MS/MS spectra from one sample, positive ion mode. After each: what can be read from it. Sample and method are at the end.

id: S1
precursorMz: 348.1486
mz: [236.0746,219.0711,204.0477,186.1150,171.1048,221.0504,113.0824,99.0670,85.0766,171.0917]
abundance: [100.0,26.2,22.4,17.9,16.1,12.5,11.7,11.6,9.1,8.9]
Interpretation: Fragments with one fitting formula: 85.0766 C4H9N2+. Formula candidates: C16H22N5O2S+ (score 0.16, explains 100%). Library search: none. Elutes at 8.9 min.

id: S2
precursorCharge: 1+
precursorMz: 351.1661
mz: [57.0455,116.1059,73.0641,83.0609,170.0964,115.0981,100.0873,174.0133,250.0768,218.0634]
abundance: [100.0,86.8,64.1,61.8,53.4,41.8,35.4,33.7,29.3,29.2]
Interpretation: Fragments with one fitting formula: 57.0455 C2H5N2+. Formula candidates: C16H23N4O5+ (score 0.09, explains 93%). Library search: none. Elutes at 9.2 min.

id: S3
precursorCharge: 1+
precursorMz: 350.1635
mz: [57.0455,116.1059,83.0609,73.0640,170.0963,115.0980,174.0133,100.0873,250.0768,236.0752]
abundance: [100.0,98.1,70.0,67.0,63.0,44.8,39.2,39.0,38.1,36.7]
assignment: ["C2H5N2+",null,"C4H7N2+","C4H9O+","C12H12N+","C4H11N4+",null,"C4H10N3+","C10H12N5OS+",null]
Interpretation: Tentative composition C16H24N5O2S+. Estimated probability 0.76. Elutes at 9.4 min.

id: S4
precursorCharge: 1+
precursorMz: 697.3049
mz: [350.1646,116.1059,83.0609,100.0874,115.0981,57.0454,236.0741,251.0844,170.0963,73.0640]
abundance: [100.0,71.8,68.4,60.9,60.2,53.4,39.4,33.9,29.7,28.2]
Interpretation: Fragments with one fitting formula: 57.0454 C2H5N2+. No formula scored well. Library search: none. Elutes at 9.6 min.

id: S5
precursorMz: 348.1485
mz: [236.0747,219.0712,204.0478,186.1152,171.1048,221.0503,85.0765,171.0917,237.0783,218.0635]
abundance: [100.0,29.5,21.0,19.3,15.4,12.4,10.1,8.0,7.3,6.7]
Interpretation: Fragments with one fitting formula: 85.0765 C4H9N2+. Formula candidates: C16H22N5O2S+ (score 0.18, explains 100%). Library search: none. Elutes at 9.6 min.

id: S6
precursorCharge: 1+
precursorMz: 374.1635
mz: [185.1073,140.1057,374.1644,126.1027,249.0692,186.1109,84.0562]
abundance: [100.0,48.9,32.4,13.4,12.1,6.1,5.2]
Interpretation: No formula scored well. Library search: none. Elutes at 9.7 min.

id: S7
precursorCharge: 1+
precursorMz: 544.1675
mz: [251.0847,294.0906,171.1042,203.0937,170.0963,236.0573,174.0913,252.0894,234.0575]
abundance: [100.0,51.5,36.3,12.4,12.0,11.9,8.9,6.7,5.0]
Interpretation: Formula candidates: C23H30NO14+ (score 0.34, explains 96%). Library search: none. Elutes at 11.0 min.

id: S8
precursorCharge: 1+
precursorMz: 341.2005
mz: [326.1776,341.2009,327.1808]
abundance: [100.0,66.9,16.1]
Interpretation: C24H25N2+; most likely C24H24N2 as [M+H]+. No structure assigned. Estimated probability 0.80. Elutes at 11.7 min.
Candidates for C24H24N2 [M+H]+, with the chance of each: CN(C)c1ccc(-c2ccc(N(C)C)c3ccccc23)c2ccccc12 45% | CN(C)c1ccc2ccccc2c1-c1c(N(C)C)ccc2ccccc12 5% | none of these 50%

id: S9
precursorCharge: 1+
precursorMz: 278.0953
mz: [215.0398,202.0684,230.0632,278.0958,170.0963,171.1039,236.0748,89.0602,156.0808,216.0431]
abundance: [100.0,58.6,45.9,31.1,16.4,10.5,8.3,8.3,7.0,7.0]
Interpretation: Reads as calcium adduct ion (CaC15H16N3+). Estimated probability 0.58. Elutes at 12.0 min.

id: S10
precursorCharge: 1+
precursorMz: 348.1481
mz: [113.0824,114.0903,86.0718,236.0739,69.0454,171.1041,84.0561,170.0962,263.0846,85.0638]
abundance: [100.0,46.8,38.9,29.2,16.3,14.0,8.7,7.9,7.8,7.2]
assignment: ["C4H9N4+",null,"C3H8N3+",null,"C3H5N2+",null,"C3H6N3+","C12H12N+","C13H15N2O2S+ (loss of C3H7N3)",null]
Interpretation: C16H22N5O2S+; most likely C16H21N5O2S as [M+H]+. No structure assigned. Estimated probability 0.73. Elutes at 12.6 min.
Candidates for C16H21N5O2S [M+H]+, with the chance of each: CN(C)c1cccc2c(S(=O)(=O)CNNC3=NCCN3)cccc12 (in silico) 8% | CN(C)c1cccc2c(S(=O)(=O)N(C)NC3=NCCN3)cccc12 (in silico) 7% | none of these 85%

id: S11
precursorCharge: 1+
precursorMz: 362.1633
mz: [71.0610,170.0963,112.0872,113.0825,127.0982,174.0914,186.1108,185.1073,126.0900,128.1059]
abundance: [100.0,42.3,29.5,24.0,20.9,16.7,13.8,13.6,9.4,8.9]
assignment: ["C3H7N2+","C12H12N+","C5H10N3+","C4H9N4+","C5H11N4+",null,null,"C12H13N2+",null,null]
Interpretation: Tentative composition C17H24N5O2S+. Estimated probability 0.66. Elutes at 13.0 min.

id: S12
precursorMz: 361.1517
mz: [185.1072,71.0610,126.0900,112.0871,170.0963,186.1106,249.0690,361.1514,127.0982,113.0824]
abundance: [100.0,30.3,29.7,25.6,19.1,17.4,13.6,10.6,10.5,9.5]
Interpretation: Fragments with one fitting formula: 71.0610 C3H7N2+. Formula candidates: C17H21N4O5+ (score 0.10, explains 94%). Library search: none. Elutes at 13.3 min.

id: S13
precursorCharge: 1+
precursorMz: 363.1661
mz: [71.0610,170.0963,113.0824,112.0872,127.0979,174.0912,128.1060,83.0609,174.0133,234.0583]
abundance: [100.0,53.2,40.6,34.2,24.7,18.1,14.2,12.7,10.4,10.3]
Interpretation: Fragments with one fitting formula: 71.0610 C3H7N2+. Formula candidates: C17H23N4O5+ (score 0.23, explains 96%). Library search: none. Elutes at 13.3 min.

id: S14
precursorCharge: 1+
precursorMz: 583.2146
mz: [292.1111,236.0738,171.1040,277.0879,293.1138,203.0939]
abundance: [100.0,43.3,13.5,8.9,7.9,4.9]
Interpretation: Tentative composition C28H35N6O4S2+. Class: Naphthalenes. Estimated probability 0.72. Elutes at 14.2 min.

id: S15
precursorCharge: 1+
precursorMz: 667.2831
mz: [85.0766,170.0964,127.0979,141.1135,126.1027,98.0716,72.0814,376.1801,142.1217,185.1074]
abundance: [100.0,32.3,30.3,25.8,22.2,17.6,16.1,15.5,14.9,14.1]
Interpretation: Fragments with one fitting formula: 85.0766 C4H9N2+, 72.0814 C4H10N+. No formula scored well. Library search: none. Elutes at 14.4 min.

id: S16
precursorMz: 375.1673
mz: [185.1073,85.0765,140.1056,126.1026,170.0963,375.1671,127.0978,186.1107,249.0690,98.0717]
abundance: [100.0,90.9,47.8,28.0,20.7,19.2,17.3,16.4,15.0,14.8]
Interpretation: Fragments with one fitting formula: 85.0765 C4H9N2+. No formula scored well. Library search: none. Elutes at 14.5 min.

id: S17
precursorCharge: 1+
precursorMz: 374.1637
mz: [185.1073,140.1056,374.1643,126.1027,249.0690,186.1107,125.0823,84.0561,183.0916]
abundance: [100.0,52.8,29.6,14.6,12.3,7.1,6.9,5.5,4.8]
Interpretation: No formula scored well. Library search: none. Elutes at 14.6 min.

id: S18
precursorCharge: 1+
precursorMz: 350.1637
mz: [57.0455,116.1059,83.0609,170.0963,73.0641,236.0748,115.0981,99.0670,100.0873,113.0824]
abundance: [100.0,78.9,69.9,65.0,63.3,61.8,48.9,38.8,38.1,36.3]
assignment: ["C2H5N2+",null,"C4H7N2+","C12H12N+","C4H9O+",null,"C4H11N4+",null,"C4H10N3+","C4H9N4+"]
Interpretation: Tentative composition C16H24N5O2S+. Estimated probability 0.76. Elutes at 14.6 min.

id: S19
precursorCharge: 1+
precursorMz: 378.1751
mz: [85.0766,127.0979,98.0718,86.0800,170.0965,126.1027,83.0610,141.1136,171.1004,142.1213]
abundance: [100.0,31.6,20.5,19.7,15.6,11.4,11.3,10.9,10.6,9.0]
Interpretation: Fragments with one fitting formula: 85.0766 C4H9N2+, 83.0610 C4H7N2+. No formula scored well. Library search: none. Elutes at 14.7 min.

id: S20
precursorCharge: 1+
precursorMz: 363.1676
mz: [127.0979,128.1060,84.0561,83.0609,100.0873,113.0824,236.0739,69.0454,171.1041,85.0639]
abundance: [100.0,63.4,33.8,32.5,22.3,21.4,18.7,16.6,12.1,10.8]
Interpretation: Tentative composition C17H24N5O2S+. The selected precursor is its M+1 isotope peak. Estimated probability 0.70. Elutes at 15.0 min.

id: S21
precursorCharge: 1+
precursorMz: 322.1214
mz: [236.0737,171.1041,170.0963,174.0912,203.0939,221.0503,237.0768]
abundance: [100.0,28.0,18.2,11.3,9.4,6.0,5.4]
assignment: [null,null,"C12H12N+",null,null,null,null]
Interpretation: Tentative composition C15H20N3O3S+. Class: Naphthalenes. Estimated probability 0.69. Elutes at 15.3 min.

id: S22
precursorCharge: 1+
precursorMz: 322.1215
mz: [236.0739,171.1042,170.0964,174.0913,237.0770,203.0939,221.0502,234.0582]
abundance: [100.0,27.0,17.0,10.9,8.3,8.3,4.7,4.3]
assignment: [null,null,"C12H12N+",null,null,null,null,"C12H12NO2S+ (loss of C3H8N2O)"]
Interpretation: Tentative composition C15H20N3O3S+. Class: Naphthalenes. Estimated probability 0.69. Elutes at 16.0 min.

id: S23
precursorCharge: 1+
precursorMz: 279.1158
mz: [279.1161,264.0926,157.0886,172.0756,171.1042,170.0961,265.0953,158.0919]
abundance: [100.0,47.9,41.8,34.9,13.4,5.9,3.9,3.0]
assignment: ["precursor",null,null,"C11H10NO+",null,"C12H12N+",null,null]
Interpretation: [M+H]+ of C14H18N2O2S; a weak lead is 5-(dimethylamino)-N,N-dimethylnaphthalene-1-sulfonamide, CN(C)c1cccc2c(S(=O)(=O)N(C)C)cccc12 or something close to it. Class: Naphthalenes. Estimated probability 0.51. Elutes at 16.3 min.
Candidates for C14H18N2O2S [M+H]+, with the chance of each: 5-(dimethylamino)-N,N-dimethylnaphthalene-1-sulfonamide, CN(C)c1cccc2c(S(=O)(=O)N(C)C)cccc12 18% | 5-(dimethylamino)-N-ethylnaphthalene-1-sulfonamide, CCNS(=O)(=O)c1cccc2c(N(C)C)cccc12 18% | none of these 64%

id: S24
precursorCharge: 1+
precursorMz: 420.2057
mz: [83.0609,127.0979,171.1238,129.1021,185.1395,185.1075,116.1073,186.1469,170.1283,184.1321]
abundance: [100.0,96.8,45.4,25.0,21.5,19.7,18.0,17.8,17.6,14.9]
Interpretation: No formula scored well. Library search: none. Elutes at 16.5 min.

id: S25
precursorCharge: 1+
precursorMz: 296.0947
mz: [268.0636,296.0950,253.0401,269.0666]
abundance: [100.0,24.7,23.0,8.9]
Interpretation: Precursor loses C2H4 to 268.0636. Formula candidates: C14H18NO4S+ (score 0.40, explains 78%). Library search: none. Elutes at 16.8 min.

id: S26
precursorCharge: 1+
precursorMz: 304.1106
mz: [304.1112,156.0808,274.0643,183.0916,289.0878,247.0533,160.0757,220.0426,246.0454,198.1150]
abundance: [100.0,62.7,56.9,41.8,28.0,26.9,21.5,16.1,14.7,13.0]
assignment: ["precursor","C11H10N+","C13H12N3O2S+ (loss of C2H6)","C12H11N2+",null,"C12H11N2O2S+ (loss of C3H7N)","C10H10NO+","C11H10NO2S+ (loss of C4H8N2)",null,null]
Interpretation: C15H18N3O2S+; most likely C15H17N3O2S as [M+H]+. No structure assigned. Estimated probability 0.88. Elutes at 17.0 min.

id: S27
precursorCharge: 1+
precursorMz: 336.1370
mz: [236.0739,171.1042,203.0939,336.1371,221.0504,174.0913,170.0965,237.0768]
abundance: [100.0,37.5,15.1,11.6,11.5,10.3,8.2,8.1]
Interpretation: Formula candidates: C16H22N3O3S+ (score 0.33, explains 95%). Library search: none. Elutes at 17.1 min.

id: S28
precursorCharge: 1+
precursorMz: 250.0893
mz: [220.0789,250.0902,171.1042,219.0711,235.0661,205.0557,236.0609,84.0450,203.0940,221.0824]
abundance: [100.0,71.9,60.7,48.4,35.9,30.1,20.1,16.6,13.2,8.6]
assignment: ["C12H14NOS+ (loss of CH2O)","precursor",null,null,null,null,null,"C4H6NO+",null,null]
Interpretation: C13H16NO2S+; most likely C13H15NO2S as [M+H]+. No structure assigned. A better scan would help confirm this. Estimated probability 0.81. Elutes at 17.2 min.

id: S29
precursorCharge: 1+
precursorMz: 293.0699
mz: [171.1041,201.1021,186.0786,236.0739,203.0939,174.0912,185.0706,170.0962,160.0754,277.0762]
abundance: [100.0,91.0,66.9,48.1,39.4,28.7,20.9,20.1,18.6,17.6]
assignment: [null,"C12H13N2O+ (loss of N2O2S)",null,null,"C10H11N4O+ (loss of C2H2O2S)",null,"C11H9N2O+",null,"C10H10NO+",null]
Interpretation: Tentative composition C12H13N4O3S+. Estimated probability 0.61. Elutes at 17.3 min.

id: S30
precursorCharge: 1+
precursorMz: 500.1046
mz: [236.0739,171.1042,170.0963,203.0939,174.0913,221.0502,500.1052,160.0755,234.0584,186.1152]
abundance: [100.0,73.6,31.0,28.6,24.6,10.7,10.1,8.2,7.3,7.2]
assignment: [null,null,"C12H12N+",null,null,null,"precursor","C10H10NO+","C12H12NO2S+",null]
Interpretation: Tentative composition C22H22N5O5S2+. Estimated probability 0.76. Elutes at 17.7 min.

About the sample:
Source given for the study: environmental samples
Method: carbonyl derivatization
Project: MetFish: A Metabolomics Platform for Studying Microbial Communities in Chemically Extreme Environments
